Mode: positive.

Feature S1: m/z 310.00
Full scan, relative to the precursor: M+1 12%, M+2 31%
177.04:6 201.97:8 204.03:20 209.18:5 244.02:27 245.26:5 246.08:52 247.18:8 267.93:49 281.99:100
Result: Reads as inorganic or metal-containing ion. This scan alone may not settle the call. tR 238 s. CE 35.

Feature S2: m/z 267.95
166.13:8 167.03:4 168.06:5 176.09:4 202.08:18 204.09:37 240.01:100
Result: Reads as inorganic or metal-containing ion. This scan alone may not settle the call. tR 239 s. CE 35.

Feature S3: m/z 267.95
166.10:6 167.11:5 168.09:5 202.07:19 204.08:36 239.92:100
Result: Reads as inorganic or metal-containing ion. This scan alone may not settle the call. tR 241 s. CE 35.

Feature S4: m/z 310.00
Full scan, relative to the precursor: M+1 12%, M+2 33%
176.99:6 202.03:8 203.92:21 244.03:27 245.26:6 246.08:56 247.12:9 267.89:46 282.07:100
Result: Reads as inorganic or metal-containing ion. This scan alone may not settle the call. tR 242 s. CE 35.

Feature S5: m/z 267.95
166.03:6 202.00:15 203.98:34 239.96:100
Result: Reads as inorganic or metal-containing ion. tR 242 s. CE 35.

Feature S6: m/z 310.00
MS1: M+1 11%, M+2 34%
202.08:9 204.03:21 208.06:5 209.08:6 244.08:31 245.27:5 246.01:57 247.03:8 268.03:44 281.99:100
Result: Reads as inorganic or metal-containing ion. This scan alone may not settle the call. tR 244 s. CE 35.

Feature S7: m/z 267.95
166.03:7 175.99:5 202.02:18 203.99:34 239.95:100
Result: Reads as inorganic or metal-containing ion. This scan alone may not settle the call. tR 244 s. CE 35.

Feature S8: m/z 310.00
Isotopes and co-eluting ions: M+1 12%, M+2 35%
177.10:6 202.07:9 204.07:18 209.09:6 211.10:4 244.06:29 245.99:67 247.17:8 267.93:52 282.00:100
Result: Reads as inorganic or metal-containing ion. This scan alone may not settle the call. tR 245 s. CE 35.

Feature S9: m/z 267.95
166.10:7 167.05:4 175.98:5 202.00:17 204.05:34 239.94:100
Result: Reads as inorganic or metal-containing ion. This scan alone may not settle the call. tR 246 s. CE 35.

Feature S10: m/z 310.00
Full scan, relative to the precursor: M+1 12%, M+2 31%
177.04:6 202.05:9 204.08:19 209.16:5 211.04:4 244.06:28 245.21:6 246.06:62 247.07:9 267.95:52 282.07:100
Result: Reads as inorganic or metal-containing ion. This scan alone may not settle the call. tR 247 s. CE 35.

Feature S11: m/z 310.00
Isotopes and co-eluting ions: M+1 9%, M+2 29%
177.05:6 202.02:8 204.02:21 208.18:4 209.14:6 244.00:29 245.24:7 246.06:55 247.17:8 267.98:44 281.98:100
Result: Reads as inorganic or metal-containing ion. This scan alone may not settle the call. tR 249 s. CE 35.

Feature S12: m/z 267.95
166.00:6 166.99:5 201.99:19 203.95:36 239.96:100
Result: Reads as inorganic or metal-containing ion. This scan alone may not settle the call. tR 249 s. CE 35.

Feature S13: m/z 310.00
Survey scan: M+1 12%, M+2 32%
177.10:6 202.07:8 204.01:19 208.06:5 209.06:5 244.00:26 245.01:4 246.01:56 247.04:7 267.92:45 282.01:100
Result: Reads as inorganic or metal-containing ion. This scan alone may not settle the call. tR 251 s. CE 35.

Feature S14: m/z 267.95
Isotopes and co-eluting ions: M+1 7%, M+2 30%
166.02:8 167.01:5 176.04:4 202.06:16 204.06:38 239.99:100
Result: Reads as inorganic or metal-containing ion. This scan alone may not settle the call. tR 251 s. CE 35.

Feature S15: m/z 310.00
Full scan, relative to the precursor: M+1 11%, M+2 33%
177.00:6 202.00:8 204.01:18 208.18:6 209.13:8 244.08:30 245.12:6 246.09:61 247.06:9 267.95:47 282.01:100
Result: Reads as inorganic or metal-containing ion. This scan alone may not settle the call. tR 252 s. CE 35.

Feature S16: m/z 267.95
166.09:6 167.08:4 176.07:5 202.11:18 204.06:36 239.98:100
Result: Reads as inorganic or metal-containing ion. This scan alone may not settle the call. tR 253 s. CE 35.

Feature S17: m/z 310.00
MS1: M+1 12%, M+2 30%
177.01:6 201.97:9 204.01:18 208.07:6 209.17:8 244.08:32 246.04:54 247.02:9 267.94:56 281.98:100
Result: Reads as inorganic or metal-containing ion. This scan alone may not settle the call. tR 254 s. CE 35.

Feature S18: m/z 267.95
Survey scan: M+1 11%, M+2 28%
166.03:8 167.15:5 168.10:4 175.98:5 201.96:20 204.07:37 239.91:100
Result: Reads as inorganic or metal-containing ion. This scan alone may not settle the call. tR 254 s. CE 35.

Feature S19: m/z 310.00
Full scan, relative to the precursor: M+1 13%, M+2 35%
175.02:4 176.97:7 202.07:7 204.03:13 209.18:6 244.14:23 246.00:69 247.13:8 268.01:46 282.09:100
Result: Reads as inorganic or metal-containing ion. This scan alone may not settle the call. tR 256 s. CE 35.

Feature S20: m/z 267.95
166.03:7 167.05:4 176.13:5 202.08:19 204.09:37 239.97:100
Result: Reads as inorganic or metal-containing ion. This scan alone may not settle the call. tR 256 s. CE 35.

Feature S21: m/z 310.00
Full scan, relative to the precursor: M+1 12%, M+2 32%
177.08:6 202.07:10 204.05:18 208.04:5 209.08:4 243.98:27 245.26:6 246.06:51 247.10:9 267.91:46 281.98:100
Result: Reads as inorganic or metal-containing ion. This scan alone may not settle the call. tR 257 s. CE 35.

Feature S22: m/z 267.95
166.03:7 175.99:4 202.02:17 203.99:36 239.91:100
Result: Reads as inorganic or metal-containing ion. This scan alone may not settle the call. tR 258 s. CE 35.

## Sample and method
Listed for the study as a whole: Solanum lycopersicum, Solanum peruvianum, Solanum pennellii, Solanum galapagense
Mass spectrometer: LTQ-FT (Thermo Fisher Scientific)
Run details: cultivar: LA1589; tissue: fruit; organism: Solanum pimpinellifolium
Project: Comparison of fruit metabolites among tomato varieties 2
